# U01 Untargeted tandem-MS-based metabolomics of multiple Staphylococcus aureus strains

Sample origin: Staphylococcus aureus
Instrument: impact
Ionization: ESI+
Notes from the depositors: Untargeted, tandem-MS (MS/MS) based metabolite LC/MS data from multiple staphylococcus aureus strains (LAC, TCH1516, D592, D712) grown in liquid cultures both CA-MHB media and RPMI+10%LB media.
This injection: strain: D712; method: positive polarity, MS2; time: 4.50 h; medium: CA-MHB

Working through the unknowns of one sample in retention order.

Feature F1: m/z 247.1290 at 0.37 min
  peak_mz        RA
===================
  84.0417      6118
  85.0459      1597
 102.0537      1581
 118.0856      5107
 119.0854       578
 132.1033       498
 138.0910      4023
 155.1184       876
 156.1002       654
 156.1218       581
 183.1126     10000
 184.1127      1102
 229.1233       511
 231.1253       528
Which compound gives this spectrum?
Precursor loses CH2O2 + H2O to 183.1126, C5H7NO3 to 118.0856. Tentatively H-glu-val-oh, CC(C)C(NC(=O)C(N)CCC(=O)O)C(=O)O or a related isomer (C10H18N2O5, [M+H]+).
Ranked candidates for C10H18N2O5 [M+H]+: 0.62 H-glu-val-oh, CC(C)C(NC(=O)C(N)CCC(=O)O)C(=O)O; 0.38 none of these

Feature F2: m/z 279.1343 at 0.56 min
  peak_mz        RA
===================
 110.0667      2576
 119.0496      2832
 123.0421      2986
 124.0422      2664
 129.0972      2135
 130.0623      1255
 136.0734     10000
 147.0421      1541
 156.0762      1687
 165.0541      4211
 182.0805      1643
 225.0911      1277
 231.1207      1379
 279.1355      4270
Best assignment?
Formula candidates: C14H19N2O4+ 0.73. Top candidate: [M+H]+ of C14H18N2O4. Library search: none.

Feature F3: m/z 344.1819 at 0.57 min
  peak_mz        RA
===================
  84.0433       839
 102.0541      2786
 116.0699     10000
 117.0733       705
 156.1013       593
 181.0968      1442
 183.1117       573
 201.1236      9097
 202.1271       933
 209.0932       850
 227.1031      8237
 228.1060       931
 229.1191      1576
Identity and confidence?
Tentatively Glu-Val-Pro, CC(C)C(NC(=O)C(N)CCC(=O)O)C(=O)N1CCCC1C(=O)O or a related isomer (C15H25N3O6, [M+H]+). Class: Carboxylic acids and derivatives.
Ranked candidates for C15H25N3O6 [M+H]+: 0.56 Glu-Val-Pro, CC(C)C(NC(=O)C(N)CCC(=O)O)C(=O)N1CCCC1C(=O)O; 0.44 none of these

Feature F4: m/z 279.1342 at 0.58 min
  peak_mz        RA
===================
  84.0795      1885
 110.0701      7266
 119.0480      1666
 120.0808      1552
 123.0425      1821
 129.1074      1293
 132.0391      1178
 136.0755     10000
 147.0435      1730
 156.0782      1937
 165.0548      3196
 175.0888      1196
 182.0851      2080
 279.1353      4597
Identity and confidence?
By mass alone: 120.0808 C8H10N+, 84.0795 C5H10N+. Often a marker: 120.0808 (phenylalanine immonium), 84.0795 (lysine or pipecolate immonium); isomers are possible. No confident formula. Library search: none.

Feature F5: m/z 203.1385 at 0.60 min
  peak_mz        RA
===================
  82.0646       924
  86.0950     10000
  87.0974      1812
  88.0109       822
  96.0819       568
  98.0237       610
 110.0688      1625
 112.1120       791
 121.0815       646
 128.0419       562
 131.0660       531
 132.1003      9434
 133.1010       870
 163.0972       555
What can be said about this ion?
Likely formula C9H18N2O3 ([M+H]+, ion C9H19N2O3+). A better scan would help confirm this.
Ranked candidates for C9H18N2O3 [M+H]+: 0.13 H-Beta-Ala-Leu-OH, CC(C)CC(NC(=O)CCN)C(=O)O; 0.13 Ala-Ile, CCC(C)C(NC(=O)C(C)N)C(=O)O; 0.12 Ala-Leu, CC(C)CC(NC(=O)C(C)N)C(=O)O; 0.62 none of these

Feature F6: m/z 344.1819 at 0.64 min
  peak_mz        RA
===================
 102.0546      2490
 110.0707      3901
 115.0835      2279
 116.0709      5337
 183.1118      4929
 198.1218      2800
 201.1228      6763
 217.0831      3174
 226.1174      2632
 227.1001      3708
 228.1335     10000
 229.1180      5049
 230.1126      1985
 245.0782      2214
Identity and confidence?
Precursor loses C6H10O4 to 198.1218. Likely formula C15H25N3O6 ([M+H]+, ion C15H26N3O6+).
Ranked candidates for C15H25N3O6 [M+H]+: 0.14 Glu-Val-Pro, CC(C)C(NC(=O)C(N)CCC(=O)O)C(=O)N1CCCC1C(=O)O; 0.07 Val-Glu-Pro, CC(C)C(N)C(=O)NC(CCC(=O)O)C(=O)N1CCCC1C(=O)O; 0.03 NC(CCCCNC(=O)CCC(=O)O)C(=O)N1CCCC1C(=O)O (in silico); 0.76 none of these

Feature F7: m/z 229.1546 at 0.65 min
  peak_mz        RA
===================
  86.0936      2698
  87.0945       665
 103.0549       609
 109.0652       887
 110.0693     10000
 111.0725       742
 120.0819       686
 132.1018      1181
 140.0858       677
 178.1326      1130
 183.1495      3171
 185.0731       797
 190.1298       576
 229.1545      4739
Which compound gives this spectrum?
Precursor loses CH2O2 to 183.1495. Ion formula C11H21N2O3+; adduct and structure open. A better scan would help confirm this.

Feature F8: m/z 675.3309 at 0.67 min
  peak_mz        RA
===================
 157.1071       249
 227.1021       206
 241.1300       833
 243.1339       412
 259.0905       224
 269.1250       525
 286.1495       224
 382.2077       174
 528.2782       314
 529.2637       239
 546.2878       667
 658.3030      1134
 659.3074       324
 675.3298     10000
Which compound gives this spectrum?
Precursor loses NH3 to 658.3030, C5H7NO3 to 546.2878. Likely formula C27H46N8O12 ([M+H]+, ion C27H47N8O12+).
Ranked candidates for C27H46N8O12 [M+H]+: 0.16 CC(C)CC(NC(=O)C(CCC(=O)O)NC(=O)C(N)CCCN=C(N)N)C(=O)NC(CCC(=O)O)C(=O)NC(CCC(=O)O)C(=O)O; 0.05 CCC(C)C(NC(=O)C(CCC(=O)O)NC(=O)C(N)CCCNC(=N)N)C(=O)NC(CCC(=O)O)C(=O)NC(CCC(=O)O)C(=O)O (in silico); 0.79 none of these

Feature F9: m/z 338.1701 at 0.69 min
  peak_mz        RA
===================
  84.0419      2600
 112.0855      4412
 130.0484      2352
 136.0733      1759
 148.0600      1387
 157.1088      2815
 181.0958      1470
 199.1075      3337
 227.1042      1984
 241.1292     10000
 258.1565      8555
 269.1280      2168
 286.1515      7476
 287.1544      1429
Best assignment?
Formula candidates: C16H24N3O5+ 0.17. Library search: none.

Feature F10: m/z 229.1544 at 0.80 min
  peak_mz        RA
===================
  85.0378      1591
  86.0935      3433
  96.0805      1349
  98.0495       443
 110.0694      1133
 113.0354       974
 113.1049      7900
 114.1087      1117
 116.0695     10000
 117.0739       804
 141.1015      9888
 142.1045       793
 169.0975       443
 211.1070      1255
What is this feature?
Likely formula C11H20N2O3 ([M+H]+, ion C11H21N2O3+). A better scan would help confirm this.
Ranked candidates for C11H20N2O3 [M+H]+: 0.27 Leucylproline, CC(C)CC(N)C(=O)N1CCCC1C(=O)O; 0.14 H-Ile-Pro-OH, CCC(C)C(N)C(=O)N1CCCC1C(=O)O; 0.59 none of these

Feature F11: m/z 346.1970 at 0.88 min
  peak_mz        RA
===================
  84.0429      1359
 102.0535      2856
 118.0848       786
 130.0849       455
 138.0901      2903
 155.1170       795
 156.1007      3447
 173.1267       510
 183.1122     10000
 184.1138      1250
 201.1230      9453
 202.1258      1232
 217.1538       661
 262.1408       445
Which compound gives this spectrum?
Likely formula C15H27N3O6 ([M+H]+, ion C15H28N3O6+).
Ranked candidates for C15H27N3O6 [M+H]+: 0.47 Glu-Val-Val, CC(C)C(NC(=O)C(NC(=O)C(N)CCC(=O)O)C(C)C)C(=O)O; 0.53 none of these

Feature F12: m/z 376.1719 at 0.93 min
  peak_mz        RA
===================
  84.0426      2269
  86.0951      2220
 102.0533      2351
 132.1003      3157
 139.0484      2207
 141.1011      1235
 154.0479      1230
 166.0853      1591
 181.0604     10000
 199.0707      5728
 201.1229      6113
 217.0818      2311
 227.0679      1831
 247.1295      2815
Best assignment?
Precursor loses C5H7NO3 to 247.1295. Tentatively Glu-Asp-Leu, CC(C)CC(NC(=O)C(CC(=O)O)NC(=O)C(N)CCC(=O)O)C(=O)O or a related isomer (C15H25N3O8, [M+H]+). Class: Polypeptides.
Ranked candidates for C15H25N3O8 [M+H]+: 0.18 Glu-Asp-Leu, CC(C)CC(NC(=O)C(CC(=O)O)NC(=O)C(N)CCC(=O)O)C(=O)O; 0.08 Glu-Asp-Ile, CCC(C)C(NC(=O)C(CC(=O)O)NC(=O)C(N)CCC(=O)O)C(=O)O; 0.74 none of these

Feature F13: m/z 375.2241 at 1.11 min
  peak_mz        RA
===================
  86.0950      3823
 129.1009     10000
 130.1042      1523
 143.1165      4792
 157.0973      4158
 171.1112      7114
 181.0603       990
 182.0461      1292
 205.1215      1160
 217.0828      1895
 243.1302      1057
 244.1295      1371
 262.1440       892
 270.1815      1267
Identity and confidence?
Likely formula C16H30N4O6 ([M+H]+, ion C16H31N4O6+).

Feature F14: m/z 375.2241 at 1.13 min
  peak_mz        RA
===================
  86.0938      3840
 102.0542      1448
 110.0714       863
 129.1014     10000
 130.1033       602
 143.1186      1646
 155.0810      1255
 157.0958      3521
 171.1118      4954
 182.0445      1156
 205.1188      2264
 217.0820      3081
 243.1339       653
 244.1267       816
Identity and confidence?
Likely formula C16H30N4O6 ([M+H]+, ion C16H31N4O6+).

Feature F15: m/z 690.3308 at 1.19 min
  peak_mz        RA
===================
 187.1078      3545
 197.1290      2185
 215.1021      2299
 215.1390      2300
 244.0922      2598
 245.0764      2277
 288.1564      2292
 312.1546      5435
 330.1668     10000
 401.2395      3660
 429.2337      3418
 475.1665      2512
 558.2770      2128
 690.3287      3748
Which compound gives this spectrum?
Likely formula C28H47N7O13 ([M+H]+, ion C28H48N7O13+).

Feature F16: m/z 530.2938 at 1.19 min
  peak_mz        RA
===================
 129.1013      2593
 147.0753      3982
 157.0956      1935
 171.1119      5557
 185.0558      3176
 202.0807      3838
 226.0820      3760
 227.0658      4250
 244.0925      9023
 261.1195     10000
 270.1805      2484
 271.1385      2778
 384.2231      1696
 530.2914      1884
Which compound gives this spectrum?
Tentatively CCC(C)C(N)C(=O)NCC(=O)NC(C(=O)NC(CC(N)=O)C(=O)NC(CCC(N)=O)C(=O)O)C(C)C or a related isomer (C22H39N7O8, [M+H]+).
Ranked candidates for C22H39N7O8 [M+H]+: 0.14 CCC(C)C(N)C(=O)NCC(=O)NC(C(=O)NC(CC(N)=O)C(=O)NC(CCC(N)=O)C(=O)O)C(C)C; 0.03 CC(C)CC(N)C(=O)NCC(=O)NC(C(=O)NC(CC(N)=O)C(=O)NC(CCC(N)=O)C(=O)O)C(C)C (in silico); 0.83 none of these

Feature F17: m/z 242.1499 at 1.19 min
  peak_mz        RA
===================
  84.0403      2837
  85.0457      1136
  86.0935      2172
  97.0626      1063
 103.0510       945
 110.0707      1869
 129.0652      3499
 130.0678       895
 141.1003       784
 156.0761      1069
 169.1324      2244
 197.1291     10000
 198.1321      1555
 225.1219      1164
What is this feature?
Precursor loses NH3 to 225.1219, CH3NO to 197.1291. Tentative composition C11H20N3O3+.
Ranked candidates for C11H19N3O3 [M+H]+: 0.06 CC(C)CC(NC(=O)C1CCC(=O)N1)C(N)=O; 0.05 CCC(C)C(NC(=O)C1CCC(=O)N1)C(N)=O (in silico); 0.04 CC(C)CC1NC(=O)C(CCC(N)=O)NC1=O; 0.85 none of these

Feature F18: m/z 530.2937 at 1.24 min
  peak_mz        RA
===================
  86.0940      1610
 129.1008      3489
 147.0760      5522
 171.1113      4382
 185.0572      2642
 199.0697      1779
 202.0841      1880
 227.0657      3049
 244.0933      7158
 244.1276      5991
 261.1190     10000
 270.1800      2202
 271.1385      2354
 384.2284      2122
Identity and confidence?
Tentatively CCC(C)C(N)C(=O)NCC(=O)NC(C(=O)NC(CC(N)=O)C(=O)NC(CCC(N)=O)C(=O)O)C(C)C or a related isomer (C22H39N7O8, [M+H]+). Class: Polypeptides.
Ranked candidates for C22H39N7O8 [M+H]+: 0.13 CCC(C)C(N)C(=O)NCC(=O)NC(C(=O)NC(CC(N)=O)C(=O)NC(CCC(N)=O)C(=O)O)C(C)C; 0.03 CC(C)CC(N)C(=O)NCC(=O)NC(C(=O)NC(CC(N)=O)C(=O)NC(CCC(N)=O)C(=O)O)C(C)C (in silico); 0.84 none of these

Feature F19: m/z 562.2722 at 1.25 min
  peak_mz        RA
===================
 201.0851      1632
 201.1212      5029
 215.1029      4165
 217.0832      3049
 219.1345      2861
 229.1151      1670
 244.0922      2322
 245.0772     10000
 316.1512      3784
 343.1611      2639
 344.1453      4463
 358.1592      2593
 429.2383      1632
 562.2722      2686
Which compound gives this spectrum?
Likely formula C23H39N5O11 ([M+H]+, ion C23H40N5O11+).

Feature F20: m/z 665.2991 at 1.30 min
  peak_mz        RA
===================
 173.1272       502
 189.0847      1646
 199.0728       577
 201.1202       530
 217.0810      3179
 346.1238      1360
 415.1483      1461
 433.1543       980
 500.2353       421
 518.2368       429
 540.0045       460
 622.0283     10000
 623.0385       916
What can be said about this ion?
Likely formula C26H44N6O14 ([M+H]+, ion C26H45N6O14+). Some main peaks are unassigned, so the spectrum may be mixed.

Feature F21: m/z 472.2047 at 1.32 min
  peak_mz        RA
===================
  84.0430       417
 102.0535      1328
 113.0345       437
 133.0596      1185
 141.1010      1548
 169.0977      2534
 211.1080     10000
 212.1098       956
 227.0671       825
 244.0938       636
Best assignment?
Tentative composition C19H30N5O9+.

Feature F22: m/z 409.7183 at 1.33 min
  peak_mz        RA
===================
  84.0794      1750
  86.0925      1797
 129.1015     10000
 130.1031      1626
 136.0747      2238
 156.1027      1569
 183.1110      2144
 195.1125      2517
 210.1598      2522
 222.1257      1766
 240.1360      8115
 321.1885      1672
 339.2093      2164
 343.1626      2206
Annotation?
By mass alone: 84.0794 C5H10N+. Often a marker: 84.0794 (lysine or pipecolate immonium); isomers are possible. No confident formula. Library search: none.

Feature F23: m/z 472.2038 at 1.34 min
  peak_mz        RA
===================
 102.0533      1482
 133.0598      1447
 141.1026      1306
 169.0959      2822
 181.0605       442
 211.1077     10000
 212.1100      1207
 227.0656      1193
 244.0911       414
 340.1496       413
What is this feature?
Tentative composition C19H30N5O9+.

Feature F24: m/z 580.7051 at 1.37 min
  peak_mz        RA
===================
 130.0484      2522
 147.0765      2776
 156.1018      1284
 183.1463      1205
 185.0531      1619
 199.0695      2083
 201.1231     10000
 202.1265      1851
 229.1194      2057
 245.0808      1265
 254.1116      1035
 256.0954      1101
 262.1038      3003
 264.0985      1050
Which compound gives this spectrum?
No confident formula. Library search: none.

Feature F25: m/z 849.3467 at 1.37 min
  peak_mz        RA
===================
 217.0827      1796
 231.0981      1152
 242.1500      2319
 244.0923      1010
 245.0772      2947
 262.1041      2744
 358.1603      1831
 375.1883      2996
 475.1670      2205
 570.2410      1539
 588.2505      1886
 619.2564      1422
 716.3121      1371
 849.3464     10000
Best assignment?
Tentative composition C33H53N8O18+.

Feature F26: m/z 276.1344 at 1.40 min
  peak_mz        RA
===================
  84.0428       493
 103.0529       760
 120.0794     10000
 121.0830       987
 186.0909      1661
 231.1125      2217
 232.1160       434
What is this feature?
Precursor loses CH3NO to 231.1125. Tentatively Cyclo(S-Phe-S-Gln), NC(=O)CCC1NC(=O)C(Cc2ccccc2)NC1=O or a related isomer (C14H17N3O3, [M+H]+).
Ranked candidates for C14H17N3O3 [M+H]+: 0.66 Cyclo(S-Phe-S-Gln), NC(=O)CCC1NC(=O)C(Cc2ccccc2)NC1=O; 0.34 none of these

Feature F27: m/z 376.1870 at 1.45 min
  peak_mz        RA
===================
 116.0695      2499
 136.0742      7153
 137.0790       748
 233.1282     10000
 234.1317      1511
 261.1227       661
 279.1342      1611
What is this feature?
Tentatively Pro-Tyr-Pro, O=C(NC(Cc1ccc(O)cc1)C(=O)N1CCCC1C(=O)O)C1CCCN1 or a related isomer (C19H25N3O5, [M+H]+).
Ranked candidates for C19H25N3O5 [M+H]+: 0.64 Pro-Tyr-Pro, O=C(NC(Cc1ccc(O)cc1)C(=O)N1CCCC1C(=O)O)C1CCCN1; 0.08 Tyr-Pro-Pro, NC(Cc1ccc(O)cc1)C(=O)N1CCCC1C(=O)N1CCCC1C(=O)O; 0.28 none of these

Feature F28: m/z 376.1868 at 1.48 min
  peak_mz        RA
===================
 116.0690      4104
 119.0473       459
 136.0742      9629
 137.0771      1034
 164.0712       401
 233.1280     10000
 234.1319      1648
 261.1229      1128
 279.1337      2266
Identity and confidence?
Tentatively Pro-Tyr-Pro, O=C(NC(Cc1ccc(O)cc1)C(=O)N1CCCC1C(=O)O)C1CCCN1 or a related isomer (C19H25N3O5, [M+H]+).
Ranked candidates for C19H25N3O5 [M+H]+: 0.64 Pro-Tyr-Pro, O=C(NC(Cc1ccc(O)cc1)C(=O)N1CCCC1C(=O)O)C1CCCN1; 0.08 Tyr-Pro-Pro, NC(Cc1ccc(O)cc1)C(=O)N1CCCC1C(=O)N1CCCC1C(=O)O; 0.28 none of these

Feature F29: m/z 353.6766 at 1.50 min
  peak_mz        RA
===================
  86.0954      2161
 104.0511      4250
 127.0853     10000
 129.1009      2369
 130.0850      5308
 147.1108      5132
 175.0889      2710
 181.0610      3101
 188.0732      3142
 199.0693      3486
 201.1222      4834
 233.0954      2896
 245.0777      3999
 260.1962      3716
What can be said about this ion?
By mass alone: 147.1108 C6H15N2O2+, 86.0954 C5H12N+. Often a marker: 86.0954 (leucine or isoleucine immonium); isomers are possible. No confident formula. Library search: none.
